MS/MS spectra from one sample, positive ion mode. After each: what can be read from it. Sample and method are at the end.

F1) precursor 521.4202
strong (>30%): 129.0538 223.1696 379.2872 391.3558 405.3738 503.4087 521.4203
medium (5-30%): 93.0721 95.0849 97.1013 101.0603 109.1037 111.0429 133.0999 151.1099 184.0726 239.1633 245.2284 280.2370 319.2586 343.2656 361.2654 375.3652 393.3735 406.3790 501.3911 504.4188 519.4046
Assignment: Tentative composition C32H57O5+. A better scan would help confirm this. Retention time: 10.2 min.

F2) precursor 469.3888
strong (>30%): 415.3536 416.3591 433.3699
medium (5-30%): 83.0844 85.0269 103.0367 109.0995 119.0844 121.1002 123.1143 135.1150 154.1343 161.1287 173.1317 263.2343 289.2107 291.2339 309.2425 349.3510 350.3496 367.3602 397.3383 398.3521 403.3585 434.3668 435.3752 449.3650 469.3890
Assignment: Tentative composition C28H53O5+. A better scan would help confirm this. Retention time: 10.2 min.

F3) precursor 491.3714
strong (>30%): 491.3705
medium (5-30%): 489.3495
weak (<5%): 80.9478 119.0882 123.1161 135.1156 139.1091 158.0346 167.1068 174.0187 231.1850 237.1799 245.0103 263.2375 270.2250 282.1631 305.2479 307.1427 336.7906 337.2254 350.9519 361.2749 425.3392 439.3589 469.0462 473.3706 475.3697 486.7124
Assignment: Ion formula C30H51O5+; adduct and structure open. A better scan would help confirm this. Retention time: 10.2 min.

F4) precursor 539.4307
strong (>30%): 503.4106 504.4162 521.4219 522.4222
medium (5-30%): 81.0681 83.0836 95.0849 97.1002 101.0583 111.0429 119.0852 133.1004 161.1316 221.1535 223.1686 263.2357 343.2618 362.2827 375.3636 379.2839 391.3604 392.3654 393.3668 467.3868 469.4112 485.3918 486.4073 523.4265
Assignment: Tentative composition C32H59O6+. A better scan would help confirm this. Retention time: 10.2 min.

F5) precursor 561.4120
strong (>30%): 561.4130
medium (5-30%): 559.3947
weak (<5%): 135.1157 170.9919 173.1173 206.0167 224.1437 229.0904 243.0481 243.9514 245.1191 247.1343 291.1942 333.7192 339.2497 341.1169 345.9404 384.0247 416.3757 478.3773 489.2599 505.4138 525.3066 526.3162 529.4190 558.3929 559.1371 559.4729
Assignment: Tentative composition C32H58NaO6+. This ion alone may not settle the call. Retention time: 10.2 min.

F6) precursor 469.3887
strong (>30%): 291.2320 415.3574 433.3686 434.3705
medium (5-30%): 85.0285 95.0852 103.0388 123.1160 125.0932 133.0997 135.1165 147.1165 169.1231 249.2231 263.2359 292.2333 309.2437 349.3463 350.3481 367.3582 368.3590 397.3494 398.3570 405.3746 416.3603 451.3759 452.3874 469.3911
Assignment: Tentative composition C28H53O5+. A better scan would help confirm this. Retention time: 10.2 min.

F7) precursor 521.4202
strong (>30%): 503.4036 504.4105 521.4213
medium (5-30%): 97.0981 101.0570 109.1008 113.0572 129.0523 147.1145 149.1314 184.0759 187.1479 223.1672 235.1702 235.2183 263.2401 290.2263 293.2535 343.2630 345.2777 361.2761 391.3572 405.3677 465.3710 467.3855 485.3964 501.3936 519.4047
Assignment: Mass differences fit 2 H2O to 485.3964. Fragments with one fitting formula: 149.1314 C11H17+, 109.1008 C8H13+. Retention time: 10.2 min.

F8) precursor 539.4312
strong (>30%): 391.3550 [C26H47O2+] 503.4070 [C32H55O4+ (loss of 2 H2O)] 521.4199 [C32H57O5+ (loss of H2O)] 522.4291
medium (5-30%): 83.0836 95.0825 111.0418 111.1138 129.0546 [C6H9O3+] 137.1335 139.1532 223.1686 [C14H23O2+] 239.1639 [C14H23O3+] 343.2695 371.1088 375.3552 379.2833 [C23H39O4+] 392.3475 393.3757 457.4072 467.3766 485.4032 504.4070 505.4193 519.4033 523.4277 536.4022 537.4193
Assignment: Tentative composition C32H59O6+. A better scan would help confirm this. Retention time: 10.2 min.

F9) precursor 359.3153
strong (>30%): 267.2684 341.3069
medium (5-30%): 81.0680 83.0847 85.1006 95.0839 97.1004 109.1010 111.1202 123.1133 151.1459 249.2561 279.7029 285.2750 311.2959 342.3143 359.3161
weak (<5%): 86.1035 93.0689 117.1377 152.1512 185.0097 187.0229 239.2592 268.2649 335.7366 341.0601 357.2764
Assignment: Ion formula C21H43O4+; adduct and structure open. A better scan would help confirm this. Retention time: 10.2 min.

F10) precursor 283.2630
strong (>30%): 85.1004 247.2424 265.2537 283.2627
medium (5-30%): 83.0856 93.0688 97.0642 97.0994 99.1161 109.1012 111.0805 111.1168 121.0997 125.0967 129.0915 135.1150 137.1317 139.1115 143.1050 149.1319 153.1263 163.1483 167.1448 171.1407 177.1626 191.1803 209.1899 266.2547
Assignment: Ion formula C18H35O2+; adduct and structure open. A better scan would help confirm this. Retention time: 10.2 min.

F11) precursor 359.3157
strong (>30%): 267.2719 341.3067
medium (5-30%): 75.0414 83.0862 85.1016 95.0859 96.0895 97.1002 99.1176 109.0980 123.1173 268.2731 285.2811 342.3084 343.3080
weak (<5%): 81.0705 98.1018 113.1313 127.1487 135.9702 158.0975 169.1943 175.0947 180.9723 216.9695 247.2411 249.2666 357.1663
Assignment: Ion formula C21H43O4+; adduct and structure open. A better scan would help confirm this. Retention time: 10.3 min.

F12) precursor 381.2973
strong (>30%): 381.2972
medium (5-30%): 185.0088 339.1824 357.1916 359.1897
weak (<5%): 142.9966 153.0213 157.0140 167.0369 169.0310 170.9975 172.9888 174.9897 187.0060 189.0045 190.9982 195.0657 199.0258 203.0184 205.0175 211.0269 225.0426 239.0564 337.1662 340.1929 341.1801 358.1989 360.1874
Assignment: Ion formula C21H42NaO4+; adduct and structure open. This ion alone may not settle the call. Retention time: 10.3 min.

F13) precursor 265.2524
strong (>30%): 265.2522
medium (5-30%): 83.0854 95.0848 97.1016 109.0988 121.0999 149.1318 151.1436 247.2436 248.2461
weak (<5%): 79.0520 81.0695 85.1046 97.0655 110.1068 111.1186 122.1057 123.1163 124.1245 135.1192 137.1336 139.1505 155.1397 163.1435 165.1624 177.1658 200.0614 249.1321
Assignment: Ion formula C18H33O+; adduct and structure open. Retention time: 10.3 min.

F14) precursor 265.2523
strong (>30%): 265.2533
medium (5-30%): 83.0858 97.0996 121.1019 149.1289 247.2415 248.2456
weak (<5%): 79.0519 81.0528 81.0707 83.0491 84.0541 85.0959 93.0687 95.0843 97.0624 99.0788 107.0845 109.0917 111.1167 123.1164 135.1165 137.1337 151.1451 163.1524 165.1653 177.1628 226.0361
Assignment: Mass differences fit H2O to 247.2415. Fragments with one fitting formula: 135.1165 C10H15+, 123.1164 C9H15+, 111.1167 C8H15+, 107.0845 C8H11+, 83.0858 C6H11+, 83.0491 C5H7O+. Retention time: 10.3 min.

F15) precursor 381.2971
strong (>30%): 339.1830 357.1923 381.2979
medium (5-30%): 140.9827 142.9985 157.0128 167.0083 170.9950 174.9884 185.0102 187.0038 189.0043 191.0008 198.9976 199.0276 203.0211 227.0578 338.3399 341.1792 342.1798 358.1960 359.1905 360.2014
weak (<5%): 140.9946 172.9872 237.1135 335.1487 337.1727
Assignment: Ion formula C21H42NaO4+; adduct and structure open. This ion alone may not settle the call. Some main peaks are unassigned, so the spectrum may be mixed. Retention time: 10.3 min.

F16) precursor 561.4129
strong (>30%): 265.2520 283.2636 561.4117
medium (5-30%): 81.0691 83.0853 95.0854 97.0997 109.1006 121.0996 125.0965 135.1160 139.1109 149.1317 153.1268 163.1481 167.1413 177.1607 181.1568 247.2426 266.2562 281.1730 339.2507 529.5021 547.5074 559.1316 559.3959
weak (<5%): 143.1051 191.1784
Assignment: Tentative composition C32H58NaO6+. This ion alone may not settle the call. Retention time: 10.3 min.

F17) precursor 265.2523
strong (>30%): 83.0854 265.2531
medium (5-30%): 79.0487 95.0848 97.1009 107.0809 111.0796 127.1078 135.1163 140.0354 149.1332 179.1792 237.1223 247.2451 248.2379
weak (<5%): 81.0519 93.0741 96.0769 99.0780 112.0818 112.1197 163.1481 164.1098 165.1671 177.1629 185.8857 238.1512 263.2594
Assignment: Fragments with one fitting formula: 163.1481 C12H19+, 135.1163 C10H15+, 97.1009 C7H13+, 95.0848 C7H11+, 83.0854 C6H11+. Retention time: 10.3 min.

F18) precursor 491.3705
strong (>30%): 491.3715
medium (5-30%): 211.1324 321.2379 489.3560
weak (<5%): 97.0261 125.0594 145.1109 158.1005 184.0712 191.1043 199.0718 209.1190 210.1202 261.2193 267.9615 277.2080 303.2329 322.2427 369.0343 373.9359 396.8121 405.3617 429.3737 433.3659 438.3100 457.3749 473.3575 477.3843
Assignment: Tentative composition C30H51O5+. A better scan would help confirm this. Retention time: 10.3 min.

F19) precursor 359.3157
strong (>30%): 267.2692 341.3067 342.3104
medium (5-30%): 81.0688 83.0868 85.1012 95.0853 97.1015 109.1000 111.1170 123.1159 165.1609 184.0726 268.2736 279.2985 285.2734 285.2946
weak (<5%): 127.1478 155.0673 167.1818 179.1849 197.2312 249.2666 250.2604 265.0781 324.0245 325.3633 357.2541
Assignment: Ion formula C21H43O4+; adduct and structure open. A better scan would help confirm this. Retention time: 10.4 min.

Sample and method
Organism: Homo sapiens
Mass spectrometer: maXis 4G
Preparation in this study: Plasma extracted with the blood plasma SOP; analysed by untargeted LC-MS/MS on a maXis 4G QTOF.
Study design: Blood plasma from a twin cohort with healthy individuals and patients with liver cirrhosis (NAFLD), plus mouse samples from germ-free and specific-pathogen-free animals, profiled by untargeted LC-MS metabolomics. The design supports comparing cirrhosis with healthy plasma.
Sample metadata: clinical group: liver cirrhosis; material: blood plasma
Project: Nobel twin study blood plasma
MassIVE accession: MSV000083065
